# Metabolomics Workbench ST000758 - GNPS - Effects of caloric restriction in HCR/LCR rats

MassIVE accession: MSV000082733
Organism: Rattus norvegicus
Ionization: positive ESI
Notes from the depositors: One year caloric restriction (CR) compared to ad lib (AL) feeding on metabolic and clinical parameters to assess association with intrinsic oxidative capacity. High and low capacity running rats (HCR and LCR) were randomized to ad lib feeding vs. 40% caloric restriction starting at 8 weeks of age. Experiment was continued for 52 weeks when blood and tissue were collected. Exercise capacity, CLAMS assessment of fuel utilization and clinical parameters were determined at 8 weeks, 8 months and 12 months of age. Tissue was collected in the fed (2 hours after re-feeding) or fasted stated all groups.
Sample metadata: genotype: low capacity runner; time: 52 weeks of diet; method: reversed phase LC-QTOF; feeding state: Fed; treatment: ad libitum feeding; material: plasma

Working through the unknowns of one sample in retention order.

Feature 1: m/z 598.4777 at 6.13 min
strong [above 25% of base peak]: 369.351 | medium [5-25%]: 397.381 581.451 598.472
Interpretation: Main product ions: 581.451 C38H61O4+, 397.381 C29H49+, 369.351 C27H45+. Tentatively the lipid CE 11:3;O2 (C38H60O4, [M+NH4]+). Confidence 0.57.

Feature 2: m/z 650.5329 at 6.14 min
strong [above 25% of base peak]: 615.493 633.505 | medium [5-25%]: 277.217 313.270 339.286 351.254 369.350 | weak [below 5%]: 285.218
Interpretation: Ion formula probably C39H72NO6+. This ion alone may not settle the call. Confidence 0.73.

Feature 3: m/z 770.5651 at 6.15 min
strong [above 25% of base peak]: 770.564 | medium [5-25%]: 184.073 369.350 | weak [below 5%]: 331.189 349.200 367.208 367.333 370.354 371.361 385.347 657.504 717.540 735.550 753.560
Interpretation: Fragments: 369.350 C27H45+, 184.073 C5H15NO4P+. Ion formula probably C43H81NO8P+. Confidence 0.80.

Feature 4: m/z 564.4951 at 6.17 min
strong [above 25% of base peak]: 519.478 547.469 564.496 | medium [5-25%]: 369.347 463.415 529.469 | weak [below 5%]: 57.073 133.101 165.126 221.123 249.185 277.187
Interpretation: Precursor loses CH3NO to 519.478. Assigned ions: 547.469 C35H63O4+, 519.478 C34H63O3+, 463.415 C30H55O3+, 249.185 C16H25O2+. Ion formula probably C35H66NO4+. Confidence 0.53.

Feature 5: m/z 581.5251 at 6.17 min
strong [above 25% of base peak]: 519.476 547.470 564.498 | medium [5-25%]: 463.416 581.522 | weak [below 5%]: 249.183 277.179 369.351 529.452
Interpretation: Ranked ion formulas (unconfirmed): C35H69N2O4+, score 0.61. If C35H69N2O4+: main product ions: 564.498 C35H66NO4+, 519.476 C34H63O3+. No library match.

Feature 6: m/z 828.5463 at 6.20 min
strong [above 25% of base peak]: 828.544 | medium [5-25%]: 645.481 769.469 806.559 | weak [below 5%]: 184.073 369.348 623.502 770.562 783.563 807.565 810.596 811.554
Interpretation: The ion is C46H80NNaO8P+.

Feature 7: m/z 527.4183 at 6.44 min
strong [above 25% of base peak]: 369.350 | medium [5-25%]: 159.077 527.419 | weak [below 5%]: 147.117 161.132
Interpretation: Fragment formulas: 161.132 C12H17+, 159.077 C6H11N2O3+. Ion formula probably C33H55N2O3+. Confidence 0.58.

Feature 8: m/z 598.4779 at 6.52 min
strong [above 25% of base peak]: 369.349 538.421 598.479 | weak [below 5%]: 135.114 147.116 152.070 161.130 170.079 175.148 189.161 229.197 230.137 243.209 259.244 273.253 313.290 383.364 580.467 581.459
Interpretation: Likely formula C38H63NO4 ([M+H]+, ion C38H64NO4+). Confidence 0.81.

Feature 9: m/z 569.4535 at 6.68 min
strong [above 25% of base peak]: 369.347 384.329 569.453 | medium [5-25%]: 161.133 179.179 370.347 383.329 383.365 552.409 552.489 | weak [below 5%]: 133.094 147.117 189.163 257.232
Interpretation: Fragment formulas: 383.365 C28H47+, 383.329 C27H43O+. Ion formula probably C37H61O4+. Much of the strong signal is not assigned to this ion.

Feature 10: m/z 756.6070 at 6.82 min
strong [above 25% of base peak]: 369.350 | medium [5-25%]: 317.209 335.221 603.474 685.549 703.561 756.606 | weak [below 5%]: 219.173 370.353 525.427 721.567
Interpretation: Main product ions: 703.561 C47H75O4+, 369.350 C27H45+, 335.221 C20H31O4+, 317.209 C20H29O3+. [M+NH4]+ of C47H78O6; best candidate, uncertain: CCCCCC(O)C=CC1C(O)CC(O)C1CC(=O)CCCCC(=O)OC1CCC2(C)C(=CCC3C2CCC2(C)C(C(C)CCCC(C)C)CCC32)C1. Confidence 0.56.
Chance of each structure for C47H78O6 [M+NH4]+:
CCCCCC(O)C=CC1C(O)CC(O)C1CC(=O)CCCCC(=O)OC1CCC2(C)C(=CCC3C2CCC2(C)C(C(C)CCCC(C)C)CCC32)C1 0.56
CCCCCC(O)C=CC1OC(O)CC(O)C1CC=CCCCC(=O)OC1CCC2(C)C(=CCC3C2CCC2(C)C(C(C)CCCC(C)C)CCC32)C1 0.25
something else 0.19

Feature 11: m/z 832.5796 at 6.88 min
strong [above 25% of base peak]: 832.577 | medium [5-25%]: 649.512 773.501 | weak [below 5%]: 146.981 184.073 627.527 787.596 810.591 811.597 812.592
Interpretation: Ion formula probably C46H84NNaO8P+.

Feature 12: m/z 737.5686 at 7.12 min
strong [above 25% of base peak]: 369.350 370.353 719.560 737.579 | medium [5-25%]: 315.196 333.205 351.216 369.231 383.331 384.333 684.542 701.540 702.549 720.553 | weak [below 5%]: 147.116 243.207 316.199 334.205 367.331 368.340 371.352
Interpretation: Precursor loses H2O to 719.560. Likely formula C47H76O6 ([M+H]+, ion C47H77O6+). This scan alone may not settle the call. Confidence 0.70.
Chance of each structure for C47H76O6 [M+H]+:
CCCCCC(O)C=CC1C(=O)CC(O)C1CC(=O)CCCCC(=O)OC1CCC2(C)C(=CCC3C2CCC2(C)C(C(C)CCCC(C)C)CCC32)C1 (in silico) 0.07
CCCCCC=CC=CC1CC(C(CC=CCCCC(=O)OC2CCC3(C)C(=CCC4C3CCC3(C)C(C(C)CCCC(C)C)CCC43)C2)OO)OO1 0.05
CCCCCC=CCC(C=CC1C2CC(OO2)C1CCCC(=O)OC1CCC2(C)C(=CCC3C2CCC2(C)C(C(C)CCCC(C)C)CCC32)C1)OO 0.05
something else 0.83

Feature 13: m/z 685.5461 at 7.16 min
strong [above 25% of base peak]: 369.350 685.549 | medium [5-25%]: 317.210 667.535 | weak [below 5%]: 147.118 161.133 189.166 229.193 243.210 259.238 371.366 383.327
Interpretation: Main product ions: 369.350 C27H45+, 317.210 C20H29O3+, 243.210 C18H27+, 147.118 C11H15+. Ion formula probably C47H73O3+. Confidence 0.57.
Chance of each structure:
CCCCCC(O)C=CC1C(=O)C=CC1CC=CCCCC(=O)OC1CCC2(C)C(=CCC3C2CCC2(C)C(C(C)CCCC(C)C)CCC32)C1 as [M+H-H2O]+ 0.12
CCCCCC=CC=C1C(=O)C=CC1CC=CCCCC(=O)OC1CCC2(C)C(=CCC3C2CCC2(C)C(C(C)CCCC(C)C)CCC32)C1 as [M+H]+ (in silico) 0.05
CCCCCC(O)C=CC1C(O)CC(=O)C1CC=CCCCC(=O)OC1CCC2(C)C(=CCC3C2CCC2(C)C(C(C)CCCC(C)C)CCC32)C1 as [M+H-2H2O]+ 0.05
something else 0.78

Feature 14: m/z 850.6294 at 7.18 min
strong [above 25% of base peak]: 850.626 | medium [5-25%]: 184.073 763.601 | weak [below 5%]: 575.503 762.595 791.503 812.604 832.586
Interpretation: Fragment formulas: 763.601 C46H84O6P+, 184.073 C5H15NO4P+. Likely formula C49H88NO8P ([M+H]+, ion C49H89NO8P+). Confidence 0.86.

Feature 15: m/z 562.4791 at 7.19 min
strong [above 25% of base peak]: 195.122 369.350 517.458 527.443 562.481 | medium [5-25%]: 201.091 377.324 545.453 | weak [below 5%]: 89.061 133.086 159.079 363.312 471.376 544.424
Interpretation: Precursor loses H2O + NH3 to 527.443, CH3NO to 517.458. Fragment formulas: 545.453 C35H61O4+, 527.443 C35H59O3+, 517.458 C34H61O3+, 369.350 C27H45+, 201.091 C13H13O2+. Ion formula probably C35H64NO4+. Confidence 0.76.
Chance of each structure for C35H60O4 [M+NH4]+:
CC(C)CCCC1(C)C(CCC(C)C)CC2(CCC(C)C)C(=O)C1(C(=O)C(C)C)C(=O)C(CCC(C)C)=C2O 0.17
something else 0.83

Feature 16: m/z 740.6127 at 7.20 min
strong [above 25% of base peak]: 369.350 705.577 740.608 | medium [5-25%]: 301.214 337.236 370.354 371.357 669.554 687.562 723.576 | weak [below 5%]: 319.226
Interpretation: Precursor loses H2O + NH3 to 705.577. Fragment formulas: 705.577 C47H77O4+, 369.350 C27H45+, 337.236 C20H33O4+. Likely formula C47H78O5 ([M+NH4]+, ion C47H82NO5+). Confidence 0.78.
Chance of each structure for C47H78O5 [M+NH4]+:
CCCCCC(O)C=CC1C(O)CC(=O)C1CCCCCCC(=O)OC1CCC2(C)C(=CCC3C2CCC2(C)C(C(C)CCCC(C)C)CCC32)C1 0.30
something else 0.70
